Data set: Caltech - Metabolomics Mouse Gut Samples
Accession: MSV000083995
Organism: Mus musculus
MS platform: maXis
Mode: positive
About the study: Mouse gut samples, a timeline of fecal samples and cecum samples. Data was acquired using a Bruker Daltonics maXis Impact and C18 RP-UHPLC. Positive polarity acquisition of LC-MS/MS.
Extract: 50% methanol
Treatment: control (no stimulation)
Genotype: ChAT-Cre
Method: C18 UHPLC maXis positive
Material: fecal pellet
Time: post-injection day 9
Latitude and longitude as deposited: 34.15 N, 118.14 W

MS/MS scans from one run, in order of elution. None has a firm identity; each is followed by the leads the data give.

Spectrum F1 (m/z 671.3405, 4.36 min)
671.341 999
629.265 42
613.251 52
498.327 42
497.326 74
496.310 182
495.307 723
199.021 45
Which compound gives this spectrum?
Ion C35H52NaO11+, likely [M+Na]+ of C35H52O11; structure open. (p = 0.84).
Peak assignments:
  199.021 C6H8NaO6+
  495.307 C29H44NaO5+
  497.326 C31H45O5+
  671.341 C35H52NaO11+ (precursor)

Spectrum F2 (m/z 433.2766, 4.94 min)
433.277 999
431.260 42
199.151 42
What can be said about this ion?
Tentative composition C20H42NaO8+. Another ion of the same compound would help confirm this.

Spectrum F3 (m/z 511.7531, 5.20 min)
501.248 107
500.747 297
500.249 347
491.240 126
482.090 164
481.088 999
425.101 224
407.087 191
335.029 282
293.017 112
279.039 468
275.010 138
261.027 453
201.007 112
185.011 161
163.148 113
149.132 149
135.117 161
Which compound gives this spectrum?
By mass alone: 163.148 C12H19+, 149.132 C11H17+, 135.117 C10H15+.

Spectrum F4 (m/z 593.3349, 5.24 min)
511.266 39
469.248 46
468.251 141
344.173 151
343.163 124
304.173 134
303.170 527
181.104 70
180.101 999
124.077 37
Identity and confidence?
[M+H]+ of C33H44N4O6; best candidate, uncertain: Urobilinogen, CCC1=C(C)C(Cc2[nH]c(Cc3[nH]c(CC4NC(=O)C(C)=C4CC)c(C)c3CCC(=O)O)c(CCC(=O)O)c2C)NC1=O. Class: Tetrapyrroles and derivatives. (p = 0.65).
Ranked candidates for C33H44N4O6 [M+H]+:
  Urobilinogen, CCC1=C(C)C(Cc2[nH]c(Cc3[nH]c(CC4NC(=O)C(C)=C4CC)c(C)c3CCC(=O)O)c(CCC(=O)O)c2C)NC1=O (0.65)
  CCC1=C(C)C(Cc2[nH]c(Cc3[nH]c(CC4NC(=O)C(CC)=C4C)c(C)c3CCC(=O)O)c(CCC(=O)O)c2C)NC1=O (0.06)
  not listed (0.29)
Peak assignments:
  180.101 C10H14NO2+
  303.170 C17H23N2O3+
  344.173 C19H24N2O4+•
  469.248 C30H33N2O3+

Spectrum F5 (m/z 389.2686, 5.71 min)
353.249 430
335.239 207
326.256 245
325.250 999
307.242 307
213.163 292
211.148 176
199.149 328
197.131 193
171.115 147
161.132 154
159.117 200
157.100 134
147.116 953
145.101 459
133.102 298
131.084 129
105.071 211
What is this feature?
Tentative composition C24H37O4+. Another ion of the same compound would help confirm this.

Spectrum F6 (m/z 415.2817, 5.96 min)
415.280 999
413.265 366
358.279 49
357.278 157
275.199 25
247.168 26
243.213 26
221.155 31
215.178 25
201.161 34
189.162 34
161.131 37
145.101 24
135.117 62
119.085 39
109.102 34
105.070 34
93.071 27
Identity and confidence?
The ion is C24H40NaO4+. May be an in-source fragment.
